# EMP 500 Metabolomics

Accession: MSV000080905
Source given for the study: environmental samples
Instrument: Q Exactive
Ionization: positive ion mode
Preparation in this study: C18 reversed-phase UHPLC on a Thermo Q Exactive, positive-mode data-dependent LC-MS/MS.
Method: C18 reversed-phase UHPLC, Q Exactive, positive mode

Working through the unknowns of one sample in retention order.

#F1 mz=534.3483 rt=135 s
strong (>30%): 89.0598 [C4H9O2+] 103.0755 [C5H11O2+ (piece *CCOCCOC)] 59.0496 [C3H7O+] 133.0862 [C6H13O3+] 147.1019 [C7H15O3+ (piece *CCOCCOCCOC)]
medium (5-30%): 87.0441 [C4H7O2+] 177.1123 [C8H17O4+] 117.0913 [C6H13O2+] 162.0766 [C6H12NO4+] 237.8302
Interpretation: [M+NH4]+ of C23H48O12, probably COCCOCCOCCOCCOCCOCCOCCOCCOCCOCCOCCO. (p = 0.72).
Chance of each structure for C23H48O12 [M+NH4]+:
- COCCOCCOCCOCCOCCOCCOCCOCCOCCOCCOCCO 0.72
- none of these 0.28

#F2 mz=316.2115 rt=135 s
strong (>30%): 176.0920 [C7H14NO4+] 316.2122 [C16H30NO5+ precursor] 102.0914 [C5H12NO+] 123.1167 [C9H15+]
medium (5-30%): 135.0804 [C9H11O+] 81.0700 [C6H9+] 159.0658 [C7H11O4+] 57.0704 [C4H9+] 216.1234 [C10H18NO4+] 129.0547 [C6H9O3+]
Interpretation: Ion C16H30NO5+, likely [M+H]+ of C16H29NO5; structure open. Class: Fatty Acyls. (p = 0.88).
Chance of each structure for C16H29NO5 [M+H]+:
- COC(=O)CCC(=O)OCCN1C(C)(C)CC(O)CC1(C)C 0.45
- C=C(CC(=O)OC)OOCCN1C(C)(C)CC(O)CC1(C)C 0.14
- COC(=O)CCC(=O)OCCN1C(C)(C)CCC(O)C1(C)C 0.04
- none of these 0.37

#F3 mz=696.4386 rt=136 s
strong (>30%): 89.0598 [C4H9O2+ (piece *CCOCCO)] 133.0860 [C6H13O3+ (piece *CCOCCOCCO)]
medium (5-30%): 87.0442 [C4H7O2+] 177.1129 [C8H17O4+ (piece *CCOCCOCCOCCO)] 131.0708 [C6H11O3+]
weak (<5%): 447.3471
Interpretation: [M+NH4]+ of C30H62O16, probably HO-PEG15-OH, OCCOCCOCCOCCOCCOCCOCCOCCOCCOCCOCCOCCOCCOCCOCCO. Class: Organooxygen compounds. (p = 0.89).
Chance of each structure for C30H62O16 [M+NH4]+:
- HO-PEG15-OH, OCCOCCOCCOCCOCCOCCOCCOCCOCCOCCOCCOCCOCCOCCOCCO 0.89
- none of these 0.11

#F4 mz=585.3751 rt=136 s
strong (>30%): 102.0914 [C5H12NO+] 202.1074 [C9H16NO4+] 585.3755 [C30H53N2O9+ precursor]
medium (5-30%): 284.1858 [C15H26NO4+] 84.0809 [C5H10N+] 123.1169 [C9H15+] 184.1695 [C11H22NO+] 145.0499 [C6H9O4+] 385.2705 [C20H37N2O5+] 81.0701 [C6H9+]
Interpretation: Tentative composition C30H53N2O9+. (p = 0.69).
Chance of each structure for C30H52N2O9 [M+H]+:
- CC1(C)CC(OC(=O)CCC(=O)OC2CC(C)(C)N(CCOC(=O)CCC(=O)O)C(C)(C)C2)CC(C)(C)N1CCO (in silico) 0.10
- none of these 0.90

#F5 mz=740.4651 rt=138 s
strong (>30%): 89.0598 [C4H9O2+ (piece *CCOCCO)] 133.0861 [C6H13O3+ (piece *CCOCCOCCO)]
medium (5-30%): 87.0441 [C4H7O2+] 177.1120 [C8H17O4+ (piece *CCOCCOCCOCCO)] 447.3492
weak (<5%): 215.7813 302.3301 120.0454
Interpretation: [M+NH4]+ of C32H66O17, probably HO-PEG16-OH, OCCOCCOCCOCCOCCOCCOCCOCCOCCOCCOCCOCCOCCOCCOCCOCCO. Class: Organooxygen compounds. (p = 0.83).
Chance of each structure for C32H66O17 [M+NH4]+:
- HO-PEG16-OH, OCCOCCOCCOCCOCCOCCOCCOCCOCCOCCOCCOCCOCCOCCOCCOCCO 0.83
- none of these 0.17

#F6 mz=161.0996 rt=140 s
strong (>30%): 161.0996 [C8H17OS+ precursor] 69.0702 [C5H9+ loss of C3H8OS] 77.0058 [C2H5OS+ loss of C6H12]
medium (5-30%): 62.9903 [CH3OS+ loss of C7H14] 84.9598 57.0704 [C4H9+] 111.1170 [C8H15+ loss of H2OS] 76.0395
weak (<5%): 55.0548 [C4H7+] 137.9868
Interpretation: Ion C8H17OS+, likely [M+H]+ of C8H16OS; structure open. (p = 0.83).
Chance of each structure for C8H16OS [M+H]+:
- 1-sulfinyloctane, CCCCCCCC=S=O 0.22
- 3-butyl-1-oxido-2,3,4,5-tetrahydrothiophen-1-ium, CCCCC1CC[S+]([O-])C1 0.04
- 2,4,6-trimethylthiane 1-oxide, CC1CC(C)S(=O)C(C)C1 0.04
- none of these 0.70

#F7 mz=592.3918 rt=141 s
strong (>30%): 89.0598 [C4H9O2+] 133.0860 [C6H13O3+]
medium (5-30%): 87.0443 [C4H7O2+] 177.1125 [C8H17O4+] 59.0497 [C3H7O+] 131.0705 [C6H11O3+]
weak (<5%): 147.1019 103.0756
Interpretation: Ion C26H58NO13+, likely [M+NH4]+ of C26H54O13; structure open. Class: Organooxygen compounds. (p = 0.76).
Chance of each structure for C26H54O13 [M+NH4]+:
- CCOCCOCCOCCOCCOCCOCCOCCOCCOCCOCCOCCOCCO 0.43
- OCCOCCOCCOCCOCCOCCCCOCCOCCOCCOCCOCCOCCO 0.05
- none of these 0.52

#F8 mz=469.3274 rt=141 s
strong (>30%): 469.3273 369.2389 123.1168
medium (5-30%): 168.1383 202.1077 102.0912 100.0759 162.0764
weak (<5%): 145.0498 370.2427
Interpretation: Ranked ion formulas (unconfirmed): C25H45N2O6+ 0.50. Under C25H45N2O6+: assigned ions: 369.2389 C19H33N2O5+, 202.1077 C9H16NO4+, 168.1383 C10H18NO+, 162.0764 C6H12NO4+, 145.0498 C6H9O4+, 123.1168 C9H15+, 102.0912 C5H12NO+, 100.0759 C5H10NO+.

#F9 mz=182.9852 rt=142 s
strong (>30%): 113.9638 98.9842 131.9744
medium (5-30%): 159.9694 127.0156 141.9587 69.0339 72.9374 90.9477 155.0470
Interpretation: Likely inorganic or metal-containing ion. (p = 0.80)

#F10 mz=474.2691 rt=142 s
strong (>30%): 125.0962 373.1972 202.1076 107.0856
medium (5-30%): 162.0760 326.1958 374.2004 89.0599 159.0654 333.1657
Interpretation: Low-mass fragments fit 107.0856 C8H11+, 89.0599 C4H9O2+.

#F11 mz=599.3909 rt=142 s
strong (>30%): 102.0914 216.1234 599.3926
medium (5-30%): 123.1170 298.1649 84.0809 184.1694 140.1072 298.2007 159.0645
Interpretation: Ranked ion formulas (unconfirmed): C31H55N2O9+ 0.40. Low-mass fragments fit 140.1072 C8H14NO+, 123.1170 C9H15+, 102.0914 C5H12NO+, 84.0809 C5H10N+.

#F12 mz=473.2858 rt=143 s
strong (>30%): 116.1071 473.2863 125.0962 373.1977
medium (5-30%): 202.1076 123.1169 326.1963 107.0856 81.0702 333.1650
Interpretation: Ranked ion formulas (unconfirmed): C23H41N2O8+ 0.39. Low-mass fragments fit 125.0962 C8H13O+, 123.1169 C9H15+, 116.1071 C6H14NO+, 107.0856 C8H11+, 81.0702 C6H9+.

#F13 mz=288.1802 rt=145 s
strong (>30%): 100.0758 [C5H10NO+] 123.1169 [C9H15+] 72.0811 [C4H10N+] 74.0603 [C3H8NO+] 184.1698 [C11H22NO+] 156.1385 [C9H18NO+ (piece *C1CC(C)(C)N(O)C(C)(C)C1)]
medium (5-30%): 90.9767 81.0699 [C6H9+] 58.0656 [C3H8N+] 115.0391 [C5H7O3+ (piece *C(=O)CCC(=O)OC)]
Interpretation: [M+H]+ of C14H25NO5, probably COC(=O)CCC(=O)OC1CC(C)(C)N(O)C(C)(C)C1. (p = 0.72).
Chance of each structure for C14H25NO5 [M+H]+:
- COC(=O)CCC(=O)OC1CC(C)(C)N(O)C(C)(C)C1 0.72
- none of these 0.28

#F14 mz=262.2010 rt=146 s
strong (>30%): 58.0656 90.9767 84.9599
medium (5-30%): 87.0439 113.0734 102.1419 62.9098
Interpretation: Tentative composition C13H28NO4+. This scan alone may not settle the call.

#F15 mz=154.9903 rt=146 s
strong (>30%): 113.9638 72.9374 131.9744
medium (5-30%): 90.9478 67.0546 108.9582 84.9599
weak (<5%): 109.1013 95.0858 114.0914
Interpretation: Likely inorganic or metal-containing ion. (p = 0.80)

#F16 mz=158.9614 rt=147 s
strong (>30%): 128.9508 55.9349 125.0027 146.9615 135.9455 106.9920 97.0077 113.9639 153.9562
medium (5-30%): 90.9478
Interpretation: Likely inorganic or metal-containing ion. (p = 0.80)

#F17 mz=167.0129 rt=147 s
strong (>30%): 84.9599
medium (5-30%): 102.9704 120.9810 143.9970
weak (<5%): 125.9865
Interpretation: Reads as calcium adduct ion (CaC5H7N2O2+). (p = 0.89)

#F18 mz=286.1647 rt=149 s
strong (>30%): 123.1170 [C9H15+] 240.9106 86.0603 [C4H8NO+] 72.0811 [C4H10N+] 222.8992
medium (5-30%): 202.1077 [C9H16NO4+ loss of C5H8O] 168.1380 [C10H18NO+] 138.1283 [C9H16N+] 84.9598 81.0701 [C6H9+]
Interpretation: Ion C14H24NO5+, likely [M+H]+ of C14H23NO5; structure open. (p = 0.82)

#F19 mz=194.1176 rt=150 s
strong (>30%): 194.1178 [C11H16NO2+ precursor] 135.0442 [C8H7O2+ loss of C3H9N]
medium (5-30%): 58.0656 [C3H8N+] 145.0755 136.0702 72.0811 [C4H10N+]
weak (<5%): 89.0598 56.9653 97.9914 138.0678
Interpretation: Ion C11H16NO2+, likely [M]+ of C11H16NO2; structure open. (p = 0.83).
Chance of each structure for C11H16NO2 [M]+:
- (4-carboxyphenyl)methyl-trimethylazanium, C[N+](C)(C)Cc1ccc(C(=O)O)cc1 0.57
- (3-carboxyphenyl)methyl-trimethylazanium, C[N+](C)(C)Cc1cccc(C(=O)O)c1 0.06
- none of these 0.37

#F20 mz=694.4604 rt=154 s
strong (>30%): 89.0599 [C4H9O2+] 133.0861 [C6H13O3+]
medium (5-30%): 87.0445 [C4H7O2+] 177.1129 [C8H17O4+] 59.0499 [C3H7O+]
weak (<5%): 147.1020 [C7H15O3+] 101.0603 653.0594 639.7640 328.8270
Interpretation: Ion C31H68NO15+, likely [M+NH4]+ of C31H64O15; structure open. Class: Organooxygen compounds. (p = 0.85)

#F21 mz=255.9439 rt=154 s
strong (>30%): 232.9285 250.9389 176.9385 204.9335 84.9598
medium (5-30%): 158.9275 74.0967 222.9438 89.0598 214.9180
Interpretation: Likely inorganic or metal-containing ion. (p = 0.80)

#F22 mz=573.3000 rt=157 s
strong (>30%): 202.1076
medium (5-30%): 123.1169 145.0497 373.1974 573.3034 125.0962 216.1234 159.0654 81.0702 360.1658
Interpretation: Low-mass fragments fit 123.1169 C9H15+, 81.0702 C6H9+.

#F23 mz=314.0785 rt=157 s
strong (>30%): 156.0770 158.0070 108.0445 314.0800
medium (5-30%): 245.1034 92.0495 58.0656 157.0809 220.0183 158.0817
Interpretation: Low-mass fragments fit 92.0495 C6H6N+, 58.0656 C3H8N+.

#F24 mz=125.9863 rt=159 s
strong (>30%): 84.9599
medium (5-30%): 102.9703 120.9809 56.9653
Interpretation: Reads as calcium adduct ion (CaC3H4NO2+). (p = 0.65)

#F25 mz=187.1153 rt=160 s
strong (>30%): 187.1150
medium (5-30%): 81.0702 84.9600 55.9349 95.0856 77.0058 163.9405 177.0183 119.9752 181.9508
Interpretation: Ion C10H19OS+, likely [M+H]+ of C10H18OS; structure open.

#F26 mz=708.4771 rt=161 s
strong (>30%): 89.0598 [C4H9O2+] 133.0860 [C6H13O3+]
medium (5-30%): 87.0444 [C4H7O2+] 59.0496 [C3H7O+] 177.1126 [C8H17O4+] 147.1017 [C7H15O3+] 103.0756 [C5H11O2+] 191.1285 [C9H19O4+]
weak (<5%): 101.0598 [C5H9O2+] 131.0706
Interpretation: Ion C32H70NO15+, likely [M+NH4]+ of C32H66O15; structure open. Class: Organooxygen compounds. (p = 0.85)

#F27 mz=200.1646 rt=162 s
strong (>30%): 143.0179 81.0701 [C6H9+] 95.0856 [C7H11+] 128.9509 130.0100 147.1169 [C11H15+ loss of 2 H2O + NH3] 85.0649 [C5H9O+] 146.9616 165.1277 [C11H17O+ loss of H2O + NH3] 134.0124
Interpretation: Tentative composition C11H22NO2+. (p = 0.81)

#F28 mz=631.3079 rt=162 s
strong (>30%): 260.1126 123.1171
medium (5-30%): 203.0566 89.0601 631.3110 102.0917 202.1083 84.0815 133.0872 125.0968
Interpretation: Low-mass fragments fit 125.0968 C8H13O+, 123.1171 C9H15+, 102.0917 C5H12NO+, 89.0601 C4H9O2+, 84.0815 C5H10N+.

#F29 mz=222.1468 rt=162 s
strong (>30%): 222.1468 [C11H21NNaO2+ precursor]
medium (5-30%): 58.0656 [C3H8N+] 102.0912 [C5H12NO+] 199.9970 178.1229
weak (<5%): 89.0598 163.0755 123.1171 [C9H15+ loss of C2H6NNaO2] 73.0287 [C3H5O2+] 81.0700 [C6H9+]
Interpretation: Tentative composition C11H21NNaO2+. This ion alone may not settle the call. (p = 0.88)

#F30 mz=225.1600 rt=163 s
strong (>30%): 198.1491 [C11H20NO2+ loss of HCN] 145.0861 162.0076
medium (5-30%): 100.0757 [C5H10NO+] 84.9598 99.0805 [C6H11O+] 72.0811 [C4H10N+] 143.9969 127.0756 [C7H11O2+ loss of C5H10N2] 98.0598 [C5H8NO+]
Interpretation: Tentative composition C12H21N2O2+. (p = 0.53)

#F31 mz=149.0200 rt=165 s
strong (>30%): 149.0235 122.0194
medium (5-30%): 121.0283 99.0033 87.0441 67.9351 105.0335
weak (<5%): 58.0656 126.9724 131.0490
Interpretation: No annotation.

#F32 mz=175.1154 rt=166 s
strong (>30%): 175.1150 [C9H19OS+ precursor] 69.0702 [C5H9+] 77.0059 [C2H5OS+ loss of C7H14]
medium (5-30%): 69.0339 [C4H5O+] 151.9381 83.0857 [C6H11+ loss of C3H8OS] 83.0493 [C5H7O+ loss of C4H12S] 87.0441 55.0547 [C4H7+] 62.9903 [CH3OS+]
Interpretation: Ion C9H19OS+, likely [M+H]+ of C9H18OS; structure open. (p = 0.83).
Chance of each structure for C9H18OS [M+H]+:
- CCCCCCCCC=S=O (in silico) 0.12
- none of these 0.88

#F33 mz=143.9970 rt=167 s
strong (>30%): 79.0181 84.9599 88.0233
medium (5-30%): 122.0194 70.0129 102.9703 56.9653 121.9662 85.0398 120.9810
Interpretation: Low-mass fragments fit 79.0181 C5H3O+.

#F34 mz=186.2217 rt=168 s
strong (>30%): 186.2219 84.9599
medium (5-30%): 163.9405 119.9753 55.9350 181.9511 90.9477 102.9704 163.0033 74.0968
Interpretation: Composition C12H28N+; not identified further. This scan alone may not settle the call.
